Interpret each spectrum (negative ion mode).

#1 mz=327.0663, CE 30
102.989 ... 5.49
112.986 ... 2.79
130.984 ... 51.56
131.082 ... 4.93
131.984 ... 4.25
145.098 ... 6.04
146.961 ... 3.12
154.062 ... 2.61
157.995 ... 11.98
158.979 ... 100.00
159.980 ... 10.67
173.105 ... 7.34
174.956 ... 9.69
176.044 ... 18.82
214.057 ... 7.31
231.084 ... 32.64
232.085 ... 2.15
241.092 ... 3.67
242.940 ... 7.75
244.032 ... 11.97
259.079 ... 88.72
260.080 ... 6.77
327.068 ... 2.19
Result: Not annotated. Retention time: 0.7 min.

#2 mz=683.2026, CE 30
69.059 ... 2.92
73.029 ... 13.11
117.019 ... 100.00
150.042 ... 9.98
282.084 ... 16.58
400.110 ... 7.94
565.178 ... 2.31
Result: Unknown. Retention time: 1.5 min.

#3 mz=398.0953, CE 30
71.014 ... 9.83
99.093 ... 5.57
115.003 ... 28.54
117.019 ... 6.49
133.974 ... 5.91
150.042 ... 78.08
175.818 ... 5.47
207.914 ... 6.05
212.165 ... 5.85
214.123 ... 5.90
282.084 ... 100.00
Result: Candidate ion formulas, none certain: C14H24NO8S2-, score 0.12. Retention time: 1.5 min.

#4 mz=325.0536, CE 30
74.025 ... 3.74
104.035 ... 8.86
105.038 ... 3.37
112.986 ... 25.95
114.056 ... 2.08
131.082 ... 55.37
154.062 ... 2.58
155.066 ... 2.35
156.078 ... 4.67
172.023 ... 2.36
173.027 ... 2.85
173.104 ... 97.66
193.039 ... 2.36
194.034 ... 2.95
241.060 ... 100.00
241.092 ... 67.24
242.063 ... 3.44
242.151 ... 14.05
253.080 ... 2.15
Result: No confident match or formula. Retention time: 0.7 min.

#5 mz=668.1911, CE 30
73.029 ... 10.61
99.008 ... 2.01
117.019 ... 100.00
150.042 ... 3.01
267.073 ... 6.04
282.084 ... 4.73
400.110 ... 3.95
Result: No confident match or formula. Retention time: 1.5 min.

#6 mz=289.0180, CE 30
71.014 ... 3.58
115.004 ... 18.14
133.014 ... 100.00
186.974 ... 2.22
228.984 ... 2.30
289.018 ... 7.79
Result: Ion formula probably C10H9O10-. Retention time: 1.2 min.
Structure candidates for C10H10O10 [M-H]-, most likely first: O=CCC1(O)CC(=O)OC(C(=O)O)CC(=O)OOC1=O (10%); 1,4,7,10,13-pentaoxacyclopentadecane-2,5,8,11,14-pentone, O=C1COC(=O)COC(=O)COC(=O)COC(=O)CO1 (4%); something else (86%)
Peaks: 289.018: C10H9O10- (precursor); 133.014: C4H5O5-; 115.004: C4H3O4-

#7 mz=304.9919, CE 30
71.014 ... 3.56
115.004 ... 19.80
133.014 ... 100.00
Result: Candidate ion formulas, none certain: C6H10O12P-, score 0.87. If right, neutral C6H11O12P, [M-H]-. Under C6H10O12P-: fragments: 133.014 C4H5O5-, 115.004 C4H3O4-. Retention time: 1.2 min.

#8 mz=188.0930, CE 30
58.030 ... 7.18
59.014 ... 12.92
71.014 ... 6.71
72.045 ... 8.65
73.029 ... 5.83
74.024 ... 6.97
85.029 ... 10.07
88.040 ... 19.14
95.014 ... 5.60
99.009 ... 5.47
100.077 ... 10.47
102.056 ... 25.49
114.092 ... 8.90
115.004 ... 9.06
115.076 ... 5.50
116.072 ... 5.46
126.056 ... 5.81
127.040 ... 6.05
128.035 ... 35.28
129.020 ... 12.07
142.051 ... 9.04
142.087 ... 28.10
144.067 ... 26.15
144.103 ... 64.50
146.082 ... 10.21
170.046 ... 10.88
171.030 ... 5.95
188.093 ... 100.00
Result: Ion formula C8H14NO4-; adduct and structure open. This scan alone may not settle the call. The spectrum may be mixed. Retention time: 0.9 min.
Peaks: 188.093: C8H14NO4- (precursor); 146.082: C6H12NO3-; 144.103: C7H14NO2-; 144.067: C6H10NO3-; 142.087: C7H12NO2-; 142.051: C6H8NO3-; 129.020: C5H5O4-; 128.035: C5H6NO3-; 127.040: C6H7O3-; 126.056: C6H8NO2-; 116.072: C5H10NO2-; 115.076: C6H11O2-; 115.004: C4H3O4-; 114.092: C6H12NO-; 102.056: C4H8NO2-; 100.077: C5H10NO-; 99.009: C4H3O3-; 95.014: C5H3O2-; 88.040: C3H6NO2-; 85.029: C4H5O2-; 74.024: C2H4NO2-; 73.029: C3H5O2-; 72.045: C3H6NO-; 71.014: C3H3O2-; 59.014: C2H3O2-; 58.030: C2H4NO-

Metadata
Mass spectrometer: Thermo Scientific Q Exactive Plus
